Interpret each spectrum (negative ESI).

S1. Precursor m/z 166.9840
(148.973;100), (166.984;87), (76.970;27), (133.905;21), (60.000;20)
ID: Reads as inorganic or metal-containing ion. Estimated probability 0.65. RT = 1078 s CE 77.

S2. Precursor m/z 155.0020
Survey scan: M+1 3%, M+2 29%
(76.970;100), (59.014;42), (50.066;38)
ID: Tentative composition C3H7O5S-. Estimated probability 0.62. RT = 1079 s CE 77.
Annotated peaks: 59.014 = C2H3O2- (loss of CH4O3S); 76.970 = CHO2S- (loss of C2H6O3)
Ranked candidates for C3H8O5S [M-H]-: methyl 2,2-dihydroxyethanesulfonate, COS(=O)(=O)CC(O)O, p=12%; something else, p=88%

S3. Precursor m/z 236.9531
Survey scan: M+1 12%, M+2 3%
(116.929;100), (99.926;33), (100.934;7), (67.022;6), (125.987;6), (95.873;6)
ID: Reads as inorganic or metal-containing ion. A better scan would help confirm this. Estimated probability 0.78. RT = 1079 s CE 77.

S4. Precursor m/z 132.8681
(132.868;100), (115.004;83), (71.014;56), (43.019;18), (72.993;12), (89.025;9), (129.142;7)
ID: Formula: undetermined. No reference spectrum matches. The spectrum may be mixed. RT = 1079 s CE 77.

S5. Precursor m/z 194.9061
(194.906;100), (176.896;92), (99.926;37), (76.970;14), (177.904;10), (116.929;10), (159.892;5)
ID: Reads as inorganic or metal-containing ion. Estimated probability 0.80. RT = 1080 s CE 77.

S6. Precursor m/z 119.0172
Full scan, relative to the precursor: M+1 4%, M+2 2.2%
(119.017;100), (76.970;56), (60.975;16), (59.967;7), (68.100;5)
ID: Tentative composition C4H7O2S-. Estimated probability 0.51. RT = 1080 s CE 77.
Annotated peaks: 60.975 = CHOS- (loss of C3H6O); 76.970 = CHO2S- (loss of C3H6); 119.017 = precursor

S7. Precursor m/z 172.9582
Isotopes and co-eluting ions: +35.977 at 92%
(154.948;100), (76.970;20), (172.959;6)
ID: Tentative composition C2H5O5S2-. A better scan would help confirm this. Estimated probability 0.70. RT = 1081 s CE 77.
Annotated peaks: 76.970 = CHO2S- (loss of CH4O3S); 154.948 = C2H3O4S2- (loss of H2O); 172.959 = precursor

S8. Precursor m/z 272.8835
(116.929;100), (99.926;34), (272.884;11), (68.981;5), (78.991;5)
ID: Reads as inorganic or metal-containing ion. Estimated probability 0.65. RT = 1081 s CE 77.

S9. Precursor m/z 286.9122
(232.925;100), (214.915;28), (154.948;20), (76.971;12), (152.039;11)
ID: Reads as inorganic or metal-containing ion. A better scan would help confirm this. Estimated probability 0.78. RT = 1081 s CE 77.

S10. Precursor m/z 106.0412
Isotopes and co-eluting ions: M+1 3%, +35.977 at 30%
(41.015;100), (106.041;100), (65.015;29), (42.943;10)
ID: Ion C5H4N3-, likely [M-H]- of C5H5N3; structure open. Estimated probability 0.87. RT = 1081 s CE 77.
Annotated peaks: 65.015 = C3HN2- (loss of C2H3N); 106.041 = precursor

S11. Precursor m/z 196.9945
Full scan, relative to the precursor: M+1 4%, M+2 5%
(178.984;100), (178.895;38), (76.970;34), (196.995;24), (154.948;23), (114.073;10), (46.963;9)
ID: Reads as inorganic or metal-containing ion. Estimated probability 0.80. RT = 1081 s CE 77.

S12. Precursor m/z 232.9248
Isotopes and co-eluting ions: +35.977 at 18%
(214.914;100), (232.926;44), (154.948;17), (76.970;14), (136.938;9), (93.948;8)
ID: Reads as inorganic or metal-containing ion. Estimated probability 0.80. RT = 1082 s CE 77.

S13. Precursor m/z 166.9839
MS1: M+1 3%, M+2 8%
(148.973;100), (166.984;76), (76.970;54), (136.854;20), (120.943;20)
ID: Reads as inorganic or metal-containing ion. Estimated probability 0.80. RT = 1082 s CE 77.

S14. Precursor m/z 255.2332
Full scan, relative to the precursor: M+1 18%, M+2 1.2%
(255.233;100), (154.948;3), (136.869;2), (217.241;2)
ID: Ion formula C16H31O2-; adduct and structure open. RT = 1083 s CE 77.

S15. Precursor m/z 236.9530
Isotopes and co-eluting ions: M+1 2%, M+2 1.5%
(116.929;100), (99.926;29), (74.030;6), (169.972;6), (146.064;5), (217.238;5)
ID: Reads as inorganic or metal-containing ion. A better scan would help confirm this. Estimated probability 0.78. RT = 1083 s CE 77.

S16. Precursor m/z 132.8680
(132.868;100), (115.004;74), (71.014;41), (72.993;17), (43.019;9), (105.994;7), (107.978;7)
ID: Formula: undetermined. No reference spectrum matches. The spectrum may be mixed. RT = 1083 s CE 77.

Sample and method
Organism or sample type: Escherichia coli
Instrument: Thermo Orbitrap Exploris 240
Preparation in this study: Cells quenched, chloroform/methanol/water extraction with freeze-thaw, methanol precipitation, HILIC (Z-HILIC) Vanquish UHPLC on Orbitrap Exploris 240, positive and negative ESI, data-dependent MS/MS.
Time: 0 h
Dose: 4x MIC
Strain: clinical isolate
Material: bacterial cell pellet
Study: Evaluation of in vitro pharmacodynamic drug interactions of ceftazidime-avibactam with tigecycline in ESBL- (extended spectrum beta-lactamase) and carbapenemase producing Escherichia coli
